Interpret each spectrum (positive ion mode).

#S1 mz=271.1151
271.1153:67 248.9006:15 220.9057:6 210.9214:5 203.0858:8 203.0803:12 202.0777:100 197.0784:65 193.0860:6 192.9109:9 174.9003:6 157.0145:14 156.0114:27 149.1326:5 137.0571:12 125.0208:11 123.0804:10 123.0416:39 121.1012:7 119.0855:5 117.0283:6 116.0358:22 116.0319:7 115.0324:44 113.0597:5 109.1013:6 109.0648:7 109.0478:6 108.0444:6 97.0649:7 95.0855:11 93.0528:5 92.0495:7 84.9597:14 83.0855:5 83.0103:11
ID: Best ion formula, uncertain: C11H20NaO6+. This spectrum alone may not be enough to confirm it. It comes off at 212 s.

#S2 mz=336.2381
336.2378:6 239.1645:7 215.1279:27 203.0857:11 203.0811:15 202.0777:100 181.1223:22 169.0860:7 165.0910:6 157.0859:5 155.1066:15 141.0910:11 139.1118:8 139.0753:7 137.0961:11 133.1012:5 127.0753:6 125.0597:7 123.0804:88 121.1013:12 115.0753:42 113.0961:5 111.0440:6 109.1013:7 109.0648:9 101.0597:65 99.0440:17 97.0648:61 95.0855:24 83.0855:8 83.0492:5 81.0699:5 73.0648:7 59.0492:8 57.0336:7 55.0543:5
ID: Best ion formula, uncertain: C16H34NO6+. This spectrum alone may not be enough to confirm it. It comes off at 234 s.

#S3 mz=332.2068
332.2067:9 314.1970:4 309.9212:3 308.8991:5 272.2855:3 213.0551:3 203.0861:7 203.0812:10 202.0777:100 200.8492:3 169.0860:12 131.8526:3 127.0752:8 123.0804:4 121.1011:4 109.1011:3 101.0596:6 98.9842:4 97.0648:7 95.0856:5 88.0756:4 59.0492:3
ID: Best ion formula, uncertain: C16H30NO6+. This spectrum alone may not be enough to confirm it. Some main peaks are unassigned, so the spectrum may be mixed. It comes off at 201 s.

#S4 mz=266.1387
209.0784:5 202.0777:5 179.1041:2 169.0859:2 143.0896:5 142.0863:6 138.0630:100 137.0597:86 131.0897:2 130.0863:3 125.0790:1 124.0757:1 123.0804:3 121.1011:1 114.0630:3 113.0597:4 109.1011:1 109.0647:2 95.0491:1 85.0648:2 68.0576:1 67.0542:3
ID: Best ion formula, uncertain: C14H20NO4+. Some main peaks are unassigned, so the spectrum may be mixed. It comes off at 217 s.

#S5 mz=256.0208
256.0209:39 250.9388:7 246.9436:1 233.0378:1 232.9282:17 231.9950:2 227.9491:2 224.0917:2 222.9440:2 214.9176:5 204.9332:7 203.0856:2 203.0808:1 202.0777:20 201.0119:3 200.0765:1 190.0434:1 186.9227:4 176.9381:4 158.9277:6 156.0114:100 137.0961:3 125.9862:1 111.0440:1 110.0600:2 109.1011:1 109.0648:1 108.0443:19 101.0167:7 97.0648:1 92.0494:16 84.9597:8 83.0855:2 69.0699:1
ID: [M+H]+ of C9H9N3O2S2; best candidate, uncertain: Sulfathiazole, Nc1ccc(S(=O)(=O)Nc2nccs2)cc1. Likely class: Benzene and substituted derivatives. It comes off at 235 s.
Ranked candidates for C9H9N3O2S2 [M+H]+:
- Sulfathiazole, Nc1ccc(S(=O)(=O)Nc2nccs2)cc1 68%
- something else 32%

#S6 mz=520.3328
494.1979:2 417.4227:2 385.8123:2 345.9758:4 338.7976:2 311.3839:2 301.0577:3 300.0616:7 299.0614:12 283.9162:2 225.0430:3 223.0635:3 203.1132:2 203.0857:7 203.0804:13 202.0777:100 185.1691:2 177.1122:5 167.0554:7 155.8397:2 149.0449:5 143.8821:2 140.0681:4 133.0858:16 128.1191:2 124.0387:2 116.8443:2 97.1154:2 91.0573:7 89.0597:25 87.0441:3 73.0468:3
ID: [M+NH4]+ of C22H46O12; best candidate, uncertain: undecaethylene glycol, OCCOCCOCCOCCOCCOCCOCCOCCOCCOCCOCCO. Likely class: Organooxygen compounds. It comes off at 231 s.
Ranked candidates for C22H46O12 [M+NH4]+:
- undecaethylene glycol, OCCOCCOCCOCCOCCOCCOCCOCCOCCOCCOCCO 51%
- something else 49%

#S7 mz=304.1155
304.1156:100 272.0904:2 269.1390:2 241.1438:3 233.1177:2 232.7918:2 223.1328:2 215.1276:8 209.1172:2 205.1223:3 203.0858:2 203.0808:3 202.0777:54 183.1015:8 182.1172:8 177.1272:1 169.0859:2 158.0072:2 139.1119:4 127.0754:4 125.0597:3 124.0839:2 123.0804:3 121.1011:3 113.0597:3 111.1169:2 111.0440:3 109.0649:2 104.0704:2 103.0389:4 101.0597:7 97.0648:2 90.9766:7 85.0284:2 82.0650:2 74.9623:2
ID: Best ion formula, uncertain: C14H19NNaO5+. This ion alone may not settle the call. It comes off at 221 s.

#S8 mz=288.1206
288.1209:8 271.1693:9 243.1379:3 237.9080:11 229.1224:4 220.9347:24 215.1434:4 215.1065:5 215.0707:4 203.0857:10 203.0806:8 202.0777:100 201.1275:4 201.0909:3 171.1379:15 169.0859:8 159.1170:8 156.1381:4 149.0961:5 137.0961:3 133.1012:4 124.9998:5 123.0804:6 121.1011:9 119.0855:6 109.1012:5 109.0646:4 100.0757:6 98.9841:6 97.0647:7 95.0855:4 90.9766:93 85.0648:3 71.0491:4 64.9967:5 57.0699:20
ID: Best ion formula, uncertain: C14H19NNaO4+. This ion alone may not settle the call. Some main peaks are unassigned, so the spectrum may be mixed. It comes off at 218 s.

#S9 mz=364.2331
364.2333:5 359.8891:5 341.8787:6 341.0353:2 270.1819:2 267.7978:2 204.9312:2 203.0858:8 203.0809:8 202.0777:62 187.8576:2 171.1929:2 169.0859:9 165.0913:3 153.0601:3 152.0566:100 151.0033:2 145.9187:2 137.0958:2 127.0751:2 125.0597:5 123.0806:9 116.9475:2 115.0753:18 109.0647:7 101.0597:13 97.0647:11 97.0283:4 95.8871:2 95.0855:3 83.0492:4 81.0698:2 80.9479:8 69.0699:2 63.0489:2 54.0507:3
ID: Best ion formula, uncertain: C17H34NO7+. This ion alone may not settle the call. It comes off at 207 s.

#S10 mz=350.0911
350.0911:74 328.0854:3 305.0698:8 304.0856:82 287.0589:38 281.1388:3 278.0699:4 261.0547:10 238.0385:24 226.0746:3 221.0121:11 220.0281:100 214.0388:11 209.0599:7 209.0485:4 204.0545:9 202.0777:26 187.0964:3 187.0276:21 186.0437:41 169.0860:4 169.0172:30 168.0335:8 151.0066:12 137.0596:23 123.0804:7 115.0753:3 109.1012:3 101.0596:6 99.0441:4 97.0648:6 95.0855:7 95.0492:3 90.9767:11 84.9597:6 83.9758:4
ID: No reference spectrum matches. No formula scored well. Precursor loses CH2O2 to 304.0856. Small ions: 137.0596 C8H9O2+, 101.0596 C5H9O2+, 97.0648 C6H9O+, 95.0855 C7H11+. It comes off at 224 s.

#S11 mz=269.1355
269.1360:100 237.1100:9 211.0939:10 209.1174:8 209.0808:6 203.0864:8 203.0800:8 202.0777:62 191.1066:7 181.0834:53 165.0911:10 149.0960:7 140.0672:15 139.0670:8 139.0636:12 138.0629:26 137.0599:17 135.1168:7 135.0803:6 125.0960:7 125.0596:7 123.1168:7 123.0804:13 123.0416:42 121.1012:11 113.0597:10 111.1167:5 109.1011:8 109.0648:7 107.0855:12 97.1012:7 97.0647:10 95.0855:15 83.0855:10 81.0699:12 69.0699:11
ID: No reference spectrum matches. No formula scored well. Precursor loses CH4O to 237.1100. Small ions: 107.0855 C8H11+, 97.0647 C6H9O+, 95.0855 C7H11+, 81.0699 C6H9+, 69.0699 C5H9+. It comes off at 225 s.

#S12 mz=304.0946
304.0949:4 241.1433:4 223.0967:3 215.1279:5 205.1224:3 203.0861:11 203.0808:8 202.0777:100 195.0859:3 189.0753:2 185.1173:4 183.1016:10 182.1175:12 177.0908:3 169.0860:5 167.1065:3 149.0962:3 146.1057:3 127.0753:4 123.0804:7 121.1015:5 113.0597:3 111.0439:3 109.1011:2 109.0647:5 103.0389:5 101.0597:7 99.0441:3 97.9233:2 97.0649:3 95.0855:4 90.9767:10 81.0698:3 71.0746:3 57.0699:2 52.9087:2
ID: Best ion formula, uncertain: C14H19KNO4+. This ion alone may not settle the call. Some main peaks are unassigned, so the spectrum may be mixed. It comes off at 228 s.

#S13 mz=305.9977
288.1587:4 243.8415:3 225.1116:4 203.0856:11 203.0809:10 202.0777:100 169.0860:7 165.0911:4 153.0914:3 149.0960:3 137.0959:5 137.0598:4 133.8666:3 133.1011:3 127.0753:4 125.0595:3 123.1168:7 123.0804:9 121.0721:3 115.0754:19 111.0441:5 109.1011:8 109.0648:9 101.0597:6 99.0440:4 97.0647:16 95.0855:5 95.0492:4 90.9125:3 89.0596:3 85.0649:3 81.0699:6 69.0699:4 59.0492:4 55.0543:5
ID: The ion is C10H9N3NaO3S2+. This ion alone may not settle the call. Some main peaks are unassigned, so the spectrum may be mixed. It comes off at 208 s.

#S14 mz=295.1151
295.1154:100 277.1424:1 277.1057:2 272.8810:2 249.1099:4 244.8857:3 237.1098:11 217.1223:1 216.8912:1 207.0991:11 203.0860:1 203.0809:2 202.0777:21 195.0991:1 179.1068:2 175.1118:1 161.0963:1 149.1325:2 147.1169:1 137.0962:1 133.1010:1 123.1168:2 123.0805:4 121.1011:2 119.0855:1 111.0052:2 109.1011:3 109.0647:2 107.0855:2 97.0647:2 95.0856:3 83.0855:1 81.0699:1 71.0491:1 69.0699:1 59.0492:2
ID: Best ion formula, uncertain: C13H20NaO6+. It comes off at 205 s.

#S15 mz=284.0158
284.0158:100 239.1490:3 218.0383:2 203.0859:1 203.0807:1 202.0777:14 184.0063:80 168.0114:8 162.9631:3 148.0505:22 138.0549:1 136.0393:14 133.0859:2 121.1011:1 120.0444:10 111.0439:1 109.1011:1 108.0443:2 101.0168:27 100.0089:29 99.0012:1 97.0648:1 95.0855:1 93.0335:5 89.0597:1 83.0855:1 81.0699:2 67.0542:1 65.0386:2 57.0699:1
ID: [M+H]+ of C10H9N3O3S2; a weak lead is N-[4-(1,3-thiazol-2-ylsulfamoyl)phenyl]formamide, O=CNc1ccc(S(=O)(=O)Nc2nccs2)cc1 or something close to it. Likely class: Benzene and substituted derivatives. It comes off at 208 s.
Ranked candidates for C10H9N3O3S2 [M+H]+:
- N-[4-(1,3-thiazol-2-ylsulfamoyl)phenyl]formamide, O=CNc1ccc(S(=O)(=O)Nc2nccs2)cc1 43%
- something else 57%

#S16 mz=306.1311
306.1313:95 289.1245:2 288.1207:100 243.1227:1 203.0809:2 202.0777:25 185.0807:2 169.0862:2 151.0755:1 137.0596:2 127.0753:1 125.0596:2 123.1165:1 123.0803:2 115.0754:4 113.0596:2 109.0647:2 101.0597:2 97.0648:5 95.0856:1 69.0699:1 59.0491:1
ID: Best ion formula, uncertain: C14H21NNaO5+. This ion alone may not settle the call. It comes off at 221 s.

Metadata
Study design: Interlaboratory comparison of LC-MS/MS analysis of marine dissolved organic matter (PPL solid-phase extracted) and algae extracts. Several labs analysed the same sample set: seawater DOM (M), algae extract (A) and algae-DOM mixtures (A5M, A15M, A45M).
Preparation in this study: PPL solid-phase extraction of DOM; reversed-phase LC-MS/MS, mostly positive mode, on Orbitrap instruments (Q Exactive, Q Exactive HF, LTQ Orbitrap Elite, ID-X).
Sample metadata: run type: pooled QC; method: laboratory 19
Dataset: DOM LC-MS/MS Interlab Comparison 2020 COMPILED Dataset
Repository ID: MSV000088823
